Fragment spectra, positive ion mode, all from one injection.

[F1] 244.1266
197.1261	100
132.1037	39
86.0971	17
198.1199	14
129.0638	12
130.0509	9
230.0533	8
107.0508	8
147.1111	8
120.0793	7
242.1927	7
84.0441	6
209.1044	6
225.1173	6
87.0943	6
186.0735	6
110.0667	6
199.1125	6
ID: Losses from the precursor: CH2O2 to 198.1199. Ion formula probably C10H18N3O4+. This scan alone may not settle the call. tR 135 s.

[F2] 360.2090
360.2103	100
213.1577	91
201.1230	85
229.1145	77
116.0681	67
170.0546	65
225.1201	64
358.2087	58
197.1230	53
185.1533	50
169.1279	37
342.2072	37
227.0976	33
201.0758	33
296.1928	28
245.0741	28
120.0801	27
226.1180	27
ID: Losses from the precursor: CH2O2 + H2O to 296.1928. Ion formula probably C16H30N3O6+. This scan alone may not settle the call. Confidence 0.73. tR 165 s.

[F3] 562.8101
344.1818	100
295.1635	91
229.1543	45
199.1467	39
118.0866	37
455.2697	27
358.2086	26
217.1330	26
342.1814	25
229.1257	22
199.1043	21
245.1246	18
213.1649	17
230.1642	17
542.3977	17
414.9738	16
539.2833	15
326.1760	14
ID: Small ions: 118.0866 C5H12NO2+. tR 284 s.

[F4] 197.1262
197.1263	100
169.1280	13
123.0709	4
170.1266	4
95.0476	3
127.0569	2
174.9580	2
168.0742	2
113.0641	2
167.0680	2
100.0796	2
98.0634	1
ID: Ion formula probably C10H17N2O2+. This scan alone may not settle the call. tR 311 s.

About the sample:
Organism or sample type: Staphylococcus saprophyticus
Acquired on: maXis
Sample: extract: methanol; medium: Tryptic Soy Broth; material: bacterial culture supernatant extract; setting: healthy human skin isolate
Data set: Staphylococcus healthy skin isolates
